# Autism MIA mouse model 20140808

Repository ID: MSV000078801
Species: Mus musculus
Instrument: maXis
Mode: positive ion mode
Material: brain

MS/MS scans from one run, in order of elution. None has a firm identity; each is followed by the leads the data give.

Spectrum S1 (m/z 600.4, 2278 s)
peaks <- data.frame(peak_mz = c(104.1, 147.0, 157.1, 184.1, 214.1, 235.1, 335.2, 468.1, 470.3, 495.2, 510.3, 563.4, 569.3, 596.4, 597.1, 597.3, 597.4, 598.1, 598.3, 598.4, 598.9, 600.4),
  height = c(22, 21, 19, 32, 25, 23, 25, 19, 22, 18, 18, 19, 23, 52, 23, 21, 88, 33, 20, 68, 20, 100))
Ion formula probably C32H59NO7P+. A better scan would help confirm this.

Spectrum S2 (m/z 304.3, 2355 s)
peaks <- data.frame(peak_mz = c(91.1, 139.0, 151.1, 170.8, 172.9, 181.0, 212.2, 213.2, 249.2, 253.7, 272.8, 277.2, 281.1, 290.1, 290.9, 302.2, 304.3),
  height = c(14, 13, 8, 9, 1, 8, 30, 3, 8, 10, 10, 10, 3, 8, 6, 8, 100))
Ion formula C21H38N+; adduct and structure open.

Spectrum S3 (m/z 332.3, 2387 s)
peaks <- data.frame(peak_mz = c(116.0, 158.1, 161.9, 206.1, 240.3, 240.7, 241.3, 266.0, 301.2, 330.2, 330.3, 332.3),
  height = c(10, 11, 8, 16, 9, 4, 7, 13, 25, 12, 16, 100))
Ion formula probably C23H42N+.

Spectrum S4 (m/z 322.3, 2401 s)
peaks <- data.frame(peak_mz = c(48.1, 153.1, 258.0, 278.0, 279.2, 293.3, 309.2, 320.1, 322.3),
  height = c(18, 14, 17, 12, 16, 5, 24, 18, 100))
Ion formula probably C18H37NNaO2+. This ion alone may not settle the call.

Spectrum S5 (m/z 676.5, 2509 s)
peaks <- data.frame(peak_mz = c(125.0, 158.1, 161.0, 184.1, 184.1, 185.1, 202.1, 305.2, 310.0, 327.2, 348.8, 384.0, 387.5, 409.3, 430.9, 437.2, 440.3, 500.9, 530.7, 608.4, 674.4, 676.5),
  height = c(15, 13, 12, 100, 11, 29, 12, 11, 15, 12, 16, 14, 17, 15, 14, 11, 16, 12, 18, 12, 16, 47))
Peaks explained: 327.2 C15H36O5P+, 184.1 C5H15NO4P+, 125.0 C2H6O4P+. Probably PC 28:1, C36H70NO8P, as [M+H]+.

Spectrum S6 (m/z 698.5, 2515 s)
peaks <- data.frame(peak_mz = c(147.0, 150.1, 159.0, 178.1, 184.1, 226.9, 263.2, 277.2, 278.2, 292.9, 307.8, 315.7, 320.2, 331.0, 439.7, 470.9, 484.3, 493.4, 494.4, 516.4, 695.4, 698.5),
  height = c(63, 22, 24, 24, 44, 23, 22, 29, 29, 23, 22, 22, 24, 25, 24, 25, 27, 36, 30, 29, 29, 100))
A weak lead: PC 28:1, C36H70NO8P, [M+Na]+. This ion alone may not settle the call.

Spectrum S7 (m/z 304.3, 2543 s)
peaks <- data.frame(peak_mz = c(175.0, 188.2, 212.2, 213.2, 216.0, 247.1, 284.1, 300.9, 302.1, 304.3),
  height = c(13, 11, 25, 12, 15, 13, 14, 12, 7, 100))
Ion formula probably C21H38N+.

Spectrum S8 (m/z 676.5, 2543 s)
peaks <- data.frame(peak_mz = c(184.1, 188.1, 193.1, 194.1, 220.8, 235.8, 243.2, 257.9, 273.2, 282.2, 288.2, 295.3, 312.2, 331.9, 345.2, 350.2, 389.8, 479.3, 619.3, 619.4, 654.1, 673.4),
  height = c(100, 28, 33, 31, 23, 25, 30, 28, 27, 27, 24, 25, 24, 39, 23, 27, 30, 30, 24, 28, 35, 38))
Main product ions: 479.3 C24H48O7P+, 193.1 C12H17O2+, 188.1 C12H14NO+, 184.1 C5H15NO4P+. Probably PC 28:1, C36H70NO8P, as [M+H]+.

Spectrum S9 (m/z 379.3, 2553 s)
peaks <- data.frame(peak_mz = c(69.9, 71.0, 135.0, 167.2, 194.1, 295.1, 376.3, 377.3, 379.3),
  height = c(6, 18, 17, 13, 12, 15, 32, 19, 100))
Ion formula probably C21H40NaO4+. This ion alone may not settle the call.

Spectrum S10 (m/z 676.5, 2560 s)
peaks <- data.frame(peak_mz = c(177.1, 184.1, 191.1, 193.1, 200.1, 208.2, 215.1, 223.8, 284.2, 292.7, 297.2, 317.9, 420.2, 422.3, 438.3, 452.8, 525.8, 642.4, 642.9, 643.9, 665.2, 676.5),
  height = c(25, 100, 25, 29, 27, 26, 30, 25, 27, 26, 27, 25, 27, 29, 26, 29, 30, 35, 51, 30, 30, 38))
Assigned ions: 297.2 C20H25O2+, 184.1 C5H15NO4P+. A weak lead: PC 28:1, C36H70NO8P, [M+H]+.

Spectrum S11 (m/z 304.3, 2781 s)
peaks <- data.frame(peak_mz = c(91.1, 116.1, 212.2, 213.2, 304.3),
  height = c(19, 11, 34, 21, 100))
Ion formula C21H38N+; adduct and structure open.

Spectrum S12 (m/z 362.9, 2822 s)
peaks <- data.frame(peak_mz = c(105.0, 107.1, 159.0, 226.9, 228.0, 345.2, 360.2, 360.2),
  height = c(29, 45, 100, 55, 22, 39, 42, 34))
Reads as inorganic or metal-containing ion. A better scan would help confirm this.

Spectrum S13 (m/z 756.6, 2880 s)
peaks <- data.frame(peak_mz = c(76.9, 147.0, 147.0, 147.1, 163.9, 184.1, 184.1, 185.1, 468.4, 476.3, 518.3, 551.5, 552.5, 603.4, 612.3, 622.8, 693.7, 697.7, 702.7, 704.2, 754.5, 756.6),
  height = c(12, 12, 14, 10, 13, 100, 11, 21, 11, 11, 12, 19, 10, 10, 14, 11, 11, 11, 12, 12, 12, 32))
Fragment formulas: 603.4 C33H64O7P+, 551.5 C35H67O4+. Ion formula probably C42H79NO8P+.

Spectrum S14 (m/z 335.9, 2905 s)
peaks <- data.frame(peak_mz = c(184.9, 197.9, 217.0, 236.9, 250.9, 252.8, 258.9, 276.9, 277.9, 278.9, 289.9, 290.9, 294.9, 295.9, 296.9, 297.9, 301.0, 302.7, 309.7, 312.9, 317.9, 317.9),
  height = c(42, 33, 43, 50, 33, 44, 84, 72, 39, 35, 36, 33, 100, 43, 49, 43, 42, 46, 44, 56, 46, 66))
Reads as inorganic or metal-containing ion.

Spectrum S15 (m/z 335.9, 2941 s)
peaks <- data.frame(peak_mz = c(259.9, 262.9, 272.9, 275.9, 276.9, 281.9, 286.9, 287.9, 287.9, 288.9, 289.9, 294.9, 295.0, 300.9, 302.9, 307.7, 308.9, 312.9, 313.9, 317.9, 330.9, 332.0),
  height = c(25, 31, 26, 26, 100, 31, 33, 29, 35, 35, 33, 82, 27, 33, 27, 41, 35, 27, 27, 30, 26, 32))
Reads as inorganic or metal-containing ion.

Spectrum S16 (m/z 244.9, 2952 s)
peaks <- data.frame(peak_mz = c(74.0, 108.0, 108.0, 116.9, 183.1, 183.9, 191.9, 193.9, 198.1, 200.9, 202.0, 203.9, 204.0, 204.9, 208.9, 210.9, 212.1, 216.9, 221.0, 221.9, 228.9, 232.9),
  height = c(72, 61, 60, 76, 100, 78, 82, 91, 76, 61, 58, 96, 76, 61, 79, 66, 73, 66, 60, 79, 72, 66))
Reads as inorganic or metal-containing ion.

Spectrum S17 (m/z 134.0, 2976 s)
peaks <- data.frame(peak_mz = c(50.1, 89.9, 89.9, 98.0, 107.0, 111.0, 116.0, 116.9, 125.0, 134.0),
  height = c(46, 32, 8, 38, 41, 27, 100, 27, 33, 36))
Reads as inorganic or metal-containing ion.

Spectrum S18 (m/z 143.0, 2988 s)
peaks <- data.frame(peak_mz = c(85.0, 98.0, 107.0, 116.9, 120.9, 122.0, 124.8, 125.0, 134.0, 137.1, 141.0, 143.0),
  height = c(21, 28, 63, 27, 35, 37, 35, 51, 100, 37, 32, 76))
Reads as inorganic or metal-containing ion.

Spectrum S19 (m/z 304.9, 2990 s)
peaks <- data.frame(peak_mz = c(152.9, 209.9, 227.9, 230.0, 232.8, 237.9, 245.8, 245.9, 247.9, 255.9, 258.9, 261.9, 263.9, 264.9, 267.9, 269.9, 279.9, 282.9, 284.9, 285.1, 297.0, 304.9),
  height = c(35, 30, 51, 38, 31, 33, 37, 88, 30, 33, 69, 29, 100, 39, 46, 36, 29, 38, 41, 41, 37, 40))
Reads as inorganic or metal-containing ion.

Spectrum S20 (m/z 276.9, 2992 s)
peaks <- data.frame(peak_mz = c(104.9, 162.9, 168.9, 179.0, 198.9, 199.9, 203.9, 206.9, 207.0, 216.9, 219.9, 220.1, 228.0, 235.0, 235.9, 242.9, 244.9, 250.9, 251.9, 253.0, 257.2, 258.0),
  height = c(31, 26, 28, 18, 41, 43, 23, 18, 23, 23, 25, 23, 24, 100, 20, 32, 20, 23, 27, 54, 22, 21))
Reads as inorganic or metal-containing ion.

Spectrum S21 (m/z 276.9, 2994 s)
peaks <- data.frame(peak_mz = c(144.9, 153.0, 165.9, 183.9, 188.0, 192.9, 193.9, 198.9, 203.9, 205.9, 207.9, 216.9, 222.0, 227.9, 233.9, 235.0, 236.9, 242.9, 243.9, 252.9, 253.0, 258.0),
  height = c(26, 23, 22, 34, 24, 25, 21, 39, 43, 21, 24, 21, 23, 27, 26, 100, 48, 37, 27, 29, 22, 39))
Reads as inorganic or metal-containing ion.

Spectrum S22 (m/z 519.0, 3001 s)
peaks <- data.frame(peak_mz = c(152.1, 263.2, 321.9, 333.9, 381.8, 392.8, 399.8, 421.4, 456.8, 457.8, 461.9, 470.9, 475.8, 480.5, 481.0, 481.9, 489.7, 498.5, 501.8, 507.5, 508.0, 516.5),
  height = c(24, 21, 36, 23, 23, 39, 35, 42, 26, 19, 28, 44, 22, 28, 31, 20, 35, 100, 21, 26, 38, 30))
Reads as inorganic or metal-containing ion.
